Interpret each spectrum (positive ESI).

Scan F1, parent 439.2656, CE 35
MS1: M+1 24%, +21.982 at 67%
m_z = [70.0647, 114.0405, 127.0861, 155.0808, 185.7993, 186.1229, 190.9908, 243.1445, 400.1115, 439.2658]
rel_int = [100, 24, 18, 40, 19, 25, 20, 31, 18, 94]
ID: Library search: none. No formula scored well. Retention time: 508 s.

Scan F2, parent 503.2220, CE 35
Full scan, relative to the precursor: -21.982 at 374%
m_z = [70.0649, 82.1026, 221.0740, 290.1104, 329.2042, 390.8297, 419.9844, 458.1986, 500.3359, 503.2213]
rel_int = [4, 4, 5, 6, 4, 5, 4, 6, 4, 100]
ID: C21H32N6NaO7+; most likely C21H32N6O7 as [M+Na]+. No structure assigned. Another ion of the same compound would help confirm this. Retention time: 497 s.

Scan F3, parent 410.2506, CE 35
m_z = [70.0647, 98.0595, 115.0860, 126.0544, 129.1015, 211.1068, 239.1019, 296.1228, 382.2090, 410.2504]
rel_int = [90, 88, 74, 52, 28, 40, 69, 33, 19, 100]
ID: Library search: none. No formula scored well. The spectrum may be mixed. Retention time: 497 s.

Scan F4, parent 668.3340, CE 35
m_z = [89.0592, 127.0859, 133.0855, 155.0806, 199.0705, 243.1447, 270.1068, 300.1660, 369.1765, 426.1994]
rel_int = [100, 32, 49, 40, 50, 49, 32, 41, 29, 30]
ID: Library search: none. No formula scored well. The spectrum may be mixed. Retention time: 506 s.

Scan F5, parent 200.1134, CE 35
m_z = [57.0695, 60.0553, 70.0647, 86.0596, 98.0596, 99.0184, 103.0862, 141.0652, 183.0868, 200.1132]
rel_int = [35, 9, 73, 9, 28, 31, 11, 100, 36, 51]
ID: Fragment formulas: 141.0652 C6H9N2O2+, 70.0647 C4H8N+. C7H14N5O2+; most likely C7H13N5O2 as [M+H]+. No structure assigned. The spectrum may be mixed. Retention time: 508 s.
Chance of each structure for C7H13N5O2 [M+H]+: 2-[3-(2,5-dioxoimidazolidin-4-yl)propyl]guanidine, NC(N)=NCCCC1NC(=O)NC1=O 30%; something else 70%

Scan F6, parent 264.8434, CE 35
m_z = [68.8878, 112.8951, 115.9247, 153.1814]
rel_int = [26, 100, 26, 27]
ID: Reads as inorganic or metal-containing ion. The spectrum may be mixed. Retention time: 494 s.

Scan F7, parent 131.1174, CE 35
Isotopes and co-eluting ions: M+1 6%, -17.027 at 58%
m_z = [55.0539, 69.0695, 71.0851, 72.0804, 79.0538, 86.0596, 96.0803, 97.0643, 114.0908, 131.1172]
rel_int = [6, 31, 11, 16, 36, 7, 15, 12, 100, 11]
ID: Main product ions: 114.0908 C6H12NO+, 72.0804 C4H10N+, 69.0695 C5H9+. Tentatively epsilon-aminocaproamide, NCCCCCC(N)=O (C6H14N2O, [M+H]+). Retention time: 498 s.
Chance of each structure for C6H14N2O [M+H]+: epsilon-aminocaproamide, NCCCCCC(N)=O 55%; something else 45%

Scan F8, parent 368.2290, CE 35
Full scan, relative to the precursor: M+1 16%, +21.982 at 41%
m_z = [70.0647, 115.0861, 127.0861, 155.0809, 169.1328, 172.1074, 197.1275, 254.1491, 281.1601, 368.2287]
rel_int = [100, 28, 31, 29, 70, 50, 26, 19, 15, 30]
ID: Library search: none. No formula scored well. Retention time: 502 s.

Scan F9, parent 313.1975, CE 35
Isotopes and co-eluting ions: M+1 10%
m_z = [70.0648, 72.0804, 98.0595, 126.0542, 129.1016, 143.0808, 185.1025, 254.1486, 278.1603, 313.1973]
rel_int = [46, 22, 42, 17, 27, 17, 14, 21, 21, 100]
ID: Peaks explained: 129.1016 C6H13N2O+, 98.0595 C5H8NO+, 70.0648 C4H8N+. C13H25N6O3+; most likely C13H24N6O3 as [M+H]+. No structure assigned. Class: Carboxylic acids and derivatives. Retention time: 496 s.

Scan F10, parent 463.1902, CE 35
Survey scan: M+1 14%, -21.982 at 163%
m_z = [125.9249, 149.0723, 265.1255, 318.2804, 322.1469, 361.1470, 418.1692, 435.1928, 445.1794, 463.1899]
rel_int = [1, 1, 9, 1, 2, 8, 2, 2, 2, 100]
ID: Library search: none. No formula scored well. Neutral losses: H2O to 445.1794, CH3NO to 418.1692. Retention time: 504 s.

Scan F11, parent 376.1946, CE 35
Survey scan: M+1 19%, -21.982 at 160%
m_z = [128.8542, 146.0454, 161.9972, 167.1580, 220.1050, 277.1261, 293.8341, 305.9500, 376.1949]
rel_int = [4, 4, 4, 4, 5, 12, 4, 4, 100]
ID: C16H27N5NaO4+; most likely C16H27N5O4 as [M+Na]+. No structure assigned. Another ion of the same compound would help confirm this. Retention time: 507 s.

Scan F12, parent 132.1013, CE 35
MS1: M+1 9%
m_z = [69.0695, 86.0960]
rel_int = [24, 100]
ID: [M+H]+ of C6H13NO2; probably Isoleucine, CCC(C)C(N)C(=O)O or a near isomer. Class: Carboxylic acids and derivatives. Retention time: 503 s.
Chance of each structure for C6H13NO2 [M+H]+: Isoleucine, CCC(C)C(N)C(=O)O 83%; something else 17%

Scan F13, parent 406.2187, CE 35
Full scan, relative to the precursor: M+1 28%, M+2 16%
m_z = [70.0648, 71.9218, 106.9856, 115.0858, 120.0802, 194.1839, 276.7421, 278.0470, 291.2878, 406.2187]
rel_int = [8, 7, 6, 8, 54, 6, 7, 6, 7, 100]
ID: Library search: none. No formula scored well. Retention time: 502 s.

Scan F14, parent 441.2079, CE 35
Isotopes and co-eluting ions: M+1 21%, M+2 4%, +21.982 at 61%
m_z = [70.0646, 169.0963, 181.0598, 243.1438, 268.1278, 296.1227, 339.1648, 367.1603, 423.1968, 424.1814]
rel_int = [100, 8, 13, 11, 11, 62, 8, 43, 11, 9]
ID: Ion formula probably C18H29N6O7+. Another ion of the same compound would help confirm this. Retention time: 507 s.

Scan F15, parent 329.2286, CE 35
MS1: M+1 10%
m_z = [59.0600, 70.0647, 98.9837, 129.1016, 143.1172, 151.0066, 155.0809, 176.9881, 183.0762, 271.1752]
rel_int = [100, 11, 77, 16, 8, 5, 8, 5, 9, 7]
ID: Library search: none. No formula scored well. Retention time: 505 s.

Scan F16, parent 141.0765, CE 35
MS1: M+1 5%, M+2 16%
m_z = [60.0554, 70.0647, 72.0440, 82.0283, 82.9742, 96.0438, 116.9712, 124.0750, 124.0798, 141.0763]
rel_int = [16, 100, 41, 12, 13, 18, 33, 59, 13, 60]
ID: Assigned ions: 82.0283 C4H4NO+, 72.0440 C3H6NO+, 70.0647 C4H8N+. Ion formula probably C5H9N4O+. Retention time: 501 s.

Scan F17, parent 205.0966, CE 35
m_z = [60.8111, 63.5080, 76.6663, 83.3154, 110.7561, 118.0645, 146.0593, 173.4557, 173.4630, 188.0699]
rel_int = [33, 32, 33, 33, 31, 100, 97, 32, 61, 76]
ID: Fragment formulas: 188.0699 C11H10NO2+, 146.0593 C9H8NO+, 118.0645 C8H8N+. [M+H]+ of C11H12N2O2, probably Tryptophan, NC(Cc1c[nH]c2ccccc12)C(=O)O. Much of the strong signal is not assigned to this ion. The spectrum may be mixed. Retention time: 497 s.

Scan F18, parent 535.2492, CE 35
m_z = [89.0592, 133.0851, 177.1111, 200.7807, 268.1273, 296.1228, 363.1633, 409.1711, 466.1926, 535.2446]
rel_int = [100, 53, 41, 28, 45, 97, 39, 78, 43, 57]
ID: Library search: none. No formula scored well. The spectrum may be mixed. Retention time: 503 s.

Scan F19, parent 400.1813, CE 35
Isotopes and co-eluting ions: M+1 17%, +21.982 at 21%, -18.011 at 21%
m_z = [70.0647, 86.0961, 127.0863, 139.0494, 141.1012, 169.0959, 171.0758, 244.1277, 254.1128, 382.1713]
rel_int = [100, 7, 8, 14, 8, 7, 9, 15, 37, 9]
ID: Peaks explained: 254.1128 C11H16N3O4+, 244.1277 C10H18N3O4+, 139.0494 C6H7N2O2+, 70.0647 C4H8N+. C16H26N5O7+; most likely C16H25N5O7 as [M+H]+. No structure assigned. Retention time: 507 s.

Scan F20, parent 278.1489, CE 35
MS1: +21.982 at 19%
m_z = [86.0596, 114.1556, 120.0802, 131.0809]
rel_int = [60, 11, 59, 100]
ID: Ion formula probably C14H20N3O3+. Class: Carboxylic acids and derivatives. Retention time: 505 s.
Chance of each structure for C14H19N3O3 [M+H]+: NC(=O)C1CC(O)CN1C(=O)C(N)Cc1ccccc1 (in silico) 13%; something else 87%

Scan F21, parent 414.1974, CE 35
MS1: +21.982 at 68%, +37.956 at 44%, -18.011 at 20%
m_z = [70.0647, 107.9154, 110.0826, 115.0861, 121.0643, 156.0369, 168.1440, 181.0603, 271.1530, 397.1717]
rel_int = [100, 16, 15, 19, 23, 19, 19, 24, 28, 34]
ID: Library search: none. No formula scored well. Retention time: 495 s.

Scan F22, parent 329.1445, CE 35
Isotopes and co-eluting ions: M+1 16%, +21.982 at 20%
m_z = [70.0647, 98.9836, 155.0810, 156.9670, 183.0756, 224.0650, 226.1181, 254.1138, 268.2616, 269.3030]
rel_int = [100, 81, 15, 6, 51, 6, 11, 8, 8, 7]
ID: Ion formula probably C13H21N4O6+. Retention time: 499 s.
Chance of each structure for C13H20N4O6 [M+H]+: CC(NC(=O)C1CCCN1C(=O)CNC=O)C(=O)NCC(=O)O (in silico) 15%; something else 85%

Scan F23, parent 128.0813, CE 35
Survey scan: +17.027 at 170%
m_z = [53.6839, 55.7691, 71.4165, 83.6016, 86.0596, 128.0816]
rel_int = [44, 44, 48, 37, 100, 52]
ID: The ion is C5H10N3O+. This scan alone may not settle the call. Much of the strong signal is not assigned to this ion. Retention time: 498 s.

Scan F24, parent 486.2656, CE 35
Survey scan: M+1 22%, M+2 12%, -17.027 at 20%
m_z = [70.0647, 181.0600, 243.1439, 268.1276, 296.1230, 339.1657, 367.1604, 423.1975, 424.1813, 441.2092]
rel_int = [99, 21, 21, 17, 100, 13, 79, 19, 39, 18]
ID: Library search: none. No formula scored well. Retention time: 506 s.

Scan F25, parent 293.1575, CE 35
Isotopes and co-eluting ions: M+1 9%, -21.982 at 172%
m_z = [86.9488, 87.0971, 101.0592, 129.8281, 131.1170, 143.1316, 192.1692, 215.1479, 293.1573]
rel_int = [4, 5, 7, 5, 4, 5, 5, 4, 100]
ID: The ion is C12H22N4NaO3+. Another ion of the same compound would help confirm this. Retention time: 505 s.

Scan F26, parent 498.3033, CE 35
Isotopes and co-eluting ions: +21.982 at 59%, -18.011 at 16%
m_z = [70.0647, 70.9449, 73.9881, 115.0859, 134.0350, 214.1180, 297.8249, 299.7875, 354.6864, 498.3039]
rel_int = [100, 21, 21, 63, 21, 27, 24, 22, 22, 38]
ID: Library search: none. No formula scored well. Retention time: 509 s.

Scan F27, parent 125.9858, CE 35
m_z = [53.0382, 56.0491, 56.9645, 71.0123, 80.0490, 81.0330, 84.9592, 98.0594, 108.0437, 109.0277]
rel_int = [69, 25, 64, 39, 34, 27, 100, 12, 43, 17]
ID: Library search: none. No formula scored well. The spectrum may be mixed. Retention time: 501 s.

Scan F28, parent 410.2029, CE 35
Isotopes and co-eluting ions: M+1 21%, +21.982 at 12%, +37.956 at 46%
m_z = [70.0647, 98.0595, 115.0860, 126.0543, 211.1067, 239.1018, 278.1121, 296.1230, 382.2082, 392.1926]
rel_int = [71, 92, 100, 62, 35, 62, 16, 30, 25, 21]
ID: Fragment formulas: 115.0860 C5H11N2O+, 98.0595 C5H8NO+, 70.0647 C4H8N+. Ion formula probably C18H28N5O6+. Retention time: 494 s.
Chance of each structure for C18H27N5O6 [M+H]+: NC(=O)C1CCCN1C(=O)CNC(=O)C1CC(O)CN1C(=O)C1CCCN1C=O (in silico) 14%; something else 86%

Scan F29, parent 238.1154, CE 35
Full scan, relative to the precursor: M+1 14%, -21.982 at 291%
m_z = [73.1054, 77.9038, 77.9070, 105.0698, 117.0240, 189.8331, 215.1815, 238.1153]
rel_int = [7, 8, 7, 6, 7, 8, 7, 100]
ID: The ion is C9H17N3NaO3+. Another ion of the same compound would help confirm this. Retention time: 500 s.

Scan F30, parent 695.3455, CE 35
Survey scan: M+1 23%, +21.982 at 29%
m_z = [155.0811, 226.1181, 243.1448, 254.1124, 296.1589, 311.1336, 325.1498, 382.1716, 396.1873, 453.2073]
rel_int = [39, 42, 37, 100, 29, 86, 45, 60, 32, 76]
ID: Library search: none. No formula scored well. Retention time: 501 s.

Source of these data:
Organism or sample type: Homo sapiens
Mass spectrometer: Obitrap ID-X Tribrid
This injection: method: HILIC, positive ESI, metabolomics; clinical group: deceased body donor; material: tibial bone; time: 2-10 days (fresh, pre-placement); decomposition stage: Fresh
Project: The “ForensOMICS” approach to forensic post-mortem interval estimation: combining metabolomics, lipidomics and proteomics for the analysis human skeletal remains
